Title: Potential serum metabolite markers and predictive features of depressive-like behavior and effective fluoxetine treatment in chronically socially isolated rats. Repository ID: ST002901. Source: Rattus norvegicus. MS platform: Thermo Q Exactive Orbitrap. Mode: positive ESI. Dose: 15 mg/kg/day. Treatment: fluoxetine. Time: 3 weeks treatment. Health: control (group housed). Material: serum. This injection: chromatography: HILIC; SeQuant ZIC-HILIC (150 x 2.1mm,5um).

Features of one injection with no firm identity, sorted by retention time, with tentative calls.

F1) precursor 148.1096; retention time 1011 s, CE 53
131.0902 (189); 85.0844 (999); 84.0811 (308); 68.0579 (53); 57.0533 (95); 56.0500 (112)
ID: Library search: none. No formula scored well. The spectrum may be mixed.

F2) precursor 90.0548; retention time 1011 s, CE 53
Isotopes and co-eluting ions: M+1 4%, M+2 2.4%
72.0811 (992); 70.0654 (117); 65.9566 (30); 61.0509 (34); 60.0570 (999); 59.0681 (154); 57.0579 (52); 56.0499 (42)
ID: The ion is C3H8NO2+.

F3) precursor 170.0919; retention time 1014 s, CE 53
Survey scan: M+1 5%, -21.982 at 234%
170.0932 (276) "C7H12N3O2+ (precursor)"; 130.0868 (98) "C6H12NO2+"; 129.1026 (181); 126.1028 (59) "C6H12N3+"; 124.0873 (506) "C6H10N3+"; 109.0763 (279) "C6H9N2+"; 97.0763 (144) "C5H9N2+"; 96.0685 (683); 95.0607 (426) "C5H7N2+"; 84.0811 (999) "C5H10N+"; 83.0607 (178) "C4H7N2+"; 81.0450 (189) "C4H5N2+"; 68.0498 (182) "C4H6N+"; 56.0500 (434) "C3H6N+"
ID: Tentatively 3-methylhistidine, Cn1cncc1CC(N)C(=O)O (C7H11N3O2, [M+H]+). Class: Carboxylic acids and derivatives. Estimated probability 0.69.
Possible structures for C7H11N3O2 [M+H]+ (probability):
- 3-methylhistidine, Cn1cncc1CC(N)C(=O)O (69%)
- 1-Methyl-L-histidine, Cn1cnc(CC(N)C(=O)O)c1 (19%)
- other (12%)

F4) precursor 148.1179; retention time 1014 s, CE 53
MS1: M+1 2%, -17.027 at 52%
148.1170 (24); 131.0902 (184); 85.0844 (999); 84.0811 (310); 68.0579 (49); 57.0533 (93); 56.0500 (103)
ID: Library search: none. No formula scored well.

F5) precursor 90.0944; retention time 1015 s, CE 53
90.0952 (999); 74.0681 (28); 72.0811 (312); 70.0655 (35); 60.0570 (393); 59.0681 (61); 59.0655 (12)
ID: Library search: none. No formula scored well. The spectrum may be mixed.

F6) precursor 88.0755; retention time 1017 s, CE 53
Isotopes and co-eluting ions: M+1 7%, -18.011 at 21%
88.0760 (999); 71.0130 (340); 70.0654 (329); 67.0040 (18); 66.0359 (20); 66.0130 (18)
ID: The ion is C4H10NO+. May be an in-source fragment.

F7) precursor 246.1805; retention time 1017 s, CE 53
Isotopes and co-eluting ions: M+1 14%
246.1820 (661) "C11H24N3O3+ (precursor)"; 192.9576 (58); 117.1027 (451) "C5H13N2O+"; 103.9005 (63); 100.0760 (536) "C5H10NO+"; 85.0523 (75); 84.0810 (415) "C5H10N+"; 82.0652 (102) "C5H8N+"; 72.0811 (90) "C4H10N+"; 60.0811 (94) "C3H10N+"; 59.0735 (288); 58.0656 (999) "C3H8N+"; 56.0500 (122) "C3H6N+"; 55.0546 (83) "C4H7+"
ID: Tentatively C[N+](C)(C)CC(=O)NCCCCC(N)C(=O)O (C11H24N3O3, [M]+). Estimated probability 0.62.
Possible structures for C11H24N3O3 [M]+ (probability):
- C[N+](C)(C)CC(=O)NCCCCC(N)C(=O)O (62%)
- C[N+](C)(C)CC(=O)NC(CCCCN)C(=O)O (in silico) (5%)
- other (33%)

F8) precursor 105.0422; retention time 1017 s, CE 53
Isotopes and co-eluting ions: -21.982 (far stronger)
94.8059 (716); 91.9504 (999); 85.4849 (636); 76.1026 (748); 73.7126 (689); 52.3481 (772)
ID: The ion is C4H6N2Na+. Another ion of the same compound would help confirm this. Some main peaks are unassigned, so the spectrum may be mixed.

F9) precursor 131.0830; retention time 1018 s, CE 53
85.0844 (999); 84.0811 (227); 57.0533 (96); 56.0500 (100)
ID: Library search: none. No formula scored well. The spectrum may be mixed.

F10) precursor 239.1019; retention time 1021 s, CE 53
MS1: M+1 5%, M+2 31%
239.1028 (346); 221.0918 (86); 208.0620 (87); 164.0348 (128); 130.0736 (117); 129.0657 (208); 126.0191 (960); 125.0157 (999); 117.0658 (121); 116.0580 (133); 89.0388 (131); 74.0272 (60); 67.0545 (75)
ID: The ion is C13H17ClNO+. What was isolated is the M+1 isotope of that ion.

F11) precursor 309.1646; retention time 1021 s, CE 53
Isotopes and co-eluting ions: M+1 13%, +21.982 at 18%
309.1658 (379) "C12H25N2O7+ (precursor)"; 146.8399 (134); 133.9541 (150); 86.0967 (185) "C5H12N+"; 84.0810 (999) "C5H10N+"; 81.0336 (234) "C5H5O+"; 73.1051 (135); 56.0499 (183) "C3H6N+"; 55.0545 (136) "C4H7+"; 52.0616 (119)
ID: The ion is C12H25N2O7+. A better scan would help confirm this. Estimated probability 0.92.

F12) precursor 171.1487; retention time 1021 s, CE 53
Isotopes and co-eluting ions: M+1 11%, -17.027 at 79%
130.0867 (324); 84.0811 (999) "C5H10N+"; 72.0446 (31); 67.0545 (22); 56.0500 (197) "C3H6N+"; 55.0547 (43) "C4H7+"
ID: C9H19N2O+; most likely C9H18N2O as [M+H]+. No structure assigned. Estimated probability 0.72.
Possible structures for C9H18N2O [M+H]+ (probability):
- 3-Cyclohexyl-1,1-dimethylurea, CN(C)C(=O)NC1CCCCC1 (22%)
- other (78%)

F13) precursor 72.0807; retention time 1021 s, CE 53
72.0810 (999) "C4H10N+ (precursor)"; 70.5743 (39); 67.3145 (47); 60.9010 (40); 58.9918 (39); 57.0578 (359); 56.0501 (63) "C3H6N+"; 55.0548 (456) "C4H7+"; 53.9931 (33)
ID: C4H10N+; most likely C4H9N as [M+H]+. No structure assigned. Estimated probability 0.86.
Possible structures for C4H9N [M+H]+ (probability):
- Pyrrolidine, C1CCNC1 (9%)
- butan-2-imine, CCC(C)=N (4%)
- 2,3-dimethylaziridine, CC1NC1C (4%)
- N-methylprop-1-en-2-amine, C=C(C)NC (3%)
- 2,2-dimethylaziridine, CC1(C)CN1 (3%)
- other (77%)

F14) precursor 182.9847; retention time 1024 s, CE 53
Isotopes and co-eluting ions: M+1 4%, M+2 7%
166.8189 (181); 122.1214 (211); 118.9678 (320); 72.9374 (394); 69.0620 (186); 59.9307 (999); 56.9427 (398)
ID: Likely inorganic or metal-containing ion. Estimated probability 0.80.

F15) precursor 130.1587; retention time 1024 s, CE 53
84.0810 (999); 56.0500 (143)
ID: Best ion formula, uncertain: C8H20N+. Some main peaks are unassigned, so the spectrum may be mixed. The spectrum may be mixed.

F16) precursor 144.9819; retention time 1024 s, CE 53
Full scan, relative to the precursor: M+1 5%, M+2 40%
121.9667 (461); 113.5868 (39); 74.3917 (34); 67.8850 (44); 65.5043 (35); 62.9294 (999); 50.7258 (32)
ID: Likely inorganic or metal-containing ion. A better scan would help confirm this. Estimated probability 0.78.

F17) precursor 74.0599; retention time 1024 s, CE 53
74.0603 (841) "C3H8NO+ (precursor)"; 57.0704 (999); 57.0340 (312) "C3H5O+"; 56.0500 (906) "C3H6N+"
ID: C3H8NO+; most likely C3H7NO as [M+H]+. No structure assigned. Estimated probability 0.88. The spectrum may be mixed.
Possible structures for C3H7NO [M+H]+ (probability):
- Aminoacetone, CC(=O)CN (51%)
- other (49%)

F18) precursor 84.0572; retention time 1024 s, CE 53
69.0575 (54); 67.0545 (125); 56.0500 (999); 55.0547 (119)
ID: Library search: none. No formula scored well. The spectrum may be mixed.

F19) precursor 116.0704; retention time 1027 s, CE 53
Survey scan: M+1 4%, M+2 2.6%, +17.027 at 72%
116.0710 (167) "C5H10NO2+ (precursor)"; 71.0130 (24); 70.0654 (999) "C4H8N+"
ID: C5H10NO2+; most likely C5H9NO2 as [M+H]+. No structure assigned. Class: Carboxylic acids and derivatives. Estimated probability 0.79.
Possible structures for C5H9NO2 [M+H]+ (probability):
- Proline, O=C(O)C1CCCN1 (34%)
- other (66%)

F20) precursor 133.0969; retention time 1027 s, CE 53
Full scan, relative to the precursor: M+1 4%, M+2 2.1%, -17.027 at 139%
116.0710 (144) "C5H10NO2+"; 115.0868 (20); 70.0655 (999) "C4H8N+"
ID: Likely Ornithine, NCCCC(N)C(=O)O (C5H12N2O2, [M+H]+). Class: Carboxylic acids and derivatives. Estimated probability 0.83.
Possible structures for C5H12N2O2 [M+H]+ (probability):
- Ornithine, NCCCC(N)C(=O)O (83%)
- other (17%)

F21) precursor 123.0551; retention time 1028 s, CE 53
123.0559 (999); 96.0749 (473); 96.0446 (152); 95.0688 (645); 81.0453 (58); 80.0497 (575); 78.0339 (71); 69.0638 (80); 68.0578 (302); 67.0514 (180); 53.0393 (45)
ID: The ion is C6H7N2O+. The spectrum may be mixed.

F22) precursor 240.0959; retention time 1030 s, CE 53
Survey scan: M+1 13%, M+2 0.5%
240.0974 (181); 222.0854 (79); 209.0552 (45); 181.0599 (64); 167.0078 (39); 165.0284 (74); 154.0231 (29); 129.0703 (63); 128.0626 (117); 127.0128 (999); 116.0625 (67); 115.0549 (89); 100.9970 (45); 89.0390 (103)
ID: The ion is C13H17ClNO+. What was isolated is the M+2 isotope of that ion.

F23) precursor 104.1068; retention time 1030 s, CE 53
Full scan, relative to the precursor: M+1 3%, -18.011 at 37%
104.1073 (999) "C5H14NO+ (precursor)"; 97.9549 (23); 86.0599 (21); 84.9737 (22); 60.0813 (450) "C3H10N+"; 59.0734 (25); 58.0656 (520) "C3H8N+"
ID: Tentatively Choline, C[N+](C)(C)CCO (C5H14NO, [M]+). Estimated probability 0.59.
Possible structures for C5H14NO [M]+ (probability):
- Choline, C[N+](C)(C)CCO (59%)
- other (41%)

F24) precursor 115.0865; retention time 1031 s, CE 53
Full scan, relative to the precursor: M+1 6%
115.0871 (76) "C5H11N2O+ (precursor)"; 97.0765 (31); 70.0655 (999) "C4H8N+"
ID: The ion is C5H11N2O+. Class: Carboxylic acids and derivatives. Estimated probability 1.00.
Possible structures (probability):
- Ornithine, NCCCC(N)C(=O)O as [M+H-H2O]+ (30%)
- prolinamide, NC(=O)C1CCCN1 as [M+H]+ (7%)
- 3-methylazetidine-2-carboxamide, CC1CNC1C(N)=O as [M+H]+ (4%)
- 3-aminopiperidin-2-one, NC1CCCNC1=O as [M+H]+ (4%)
- other (55%)

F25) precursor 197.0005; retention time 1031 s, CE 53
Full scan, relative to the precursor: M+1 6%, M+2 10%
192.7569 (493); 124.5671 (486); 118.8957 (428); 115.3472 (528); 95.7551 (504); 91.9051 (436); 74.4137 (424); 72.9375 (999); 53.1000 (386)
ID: Likely inorganic or metal-containing ion. A better scan would help confirm this. Estimated probability 0.78.

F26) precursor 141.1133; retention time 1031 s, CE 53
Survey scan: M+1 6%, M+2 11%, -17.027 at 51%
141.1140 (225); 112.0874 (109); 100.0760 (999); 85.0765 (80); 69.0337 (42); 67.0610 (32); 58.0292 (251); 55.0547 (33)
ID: The ion is C6H13N4+. Some main peaks are unassigned, so the spectrum may be mixed.

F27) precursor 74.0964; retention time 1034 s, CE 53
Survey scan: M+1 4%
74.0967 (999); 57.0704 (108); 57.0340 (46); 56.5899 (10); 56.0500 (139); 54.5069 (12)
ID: Best ion formula, uncertain: C4H12N+.

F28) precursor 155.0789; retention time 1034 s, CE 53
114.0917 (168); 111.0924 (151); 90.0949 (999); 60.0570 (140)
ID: The ion is C5H12N2NaO2+. Another ion of the same compound would help confirm this. Some main peaks are unassigned, so the spectrum may be mixed. The spectrum may be mixed.

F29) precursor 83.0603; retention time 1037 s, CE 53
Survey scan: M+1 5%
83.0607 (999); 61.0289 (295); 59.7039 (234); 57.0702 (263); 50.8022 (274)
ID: Best ion formula, uncertain: C4H7N2+. A better scan would help confirm this. Some main peaks are unassigned, so the spectrum may be mixed.
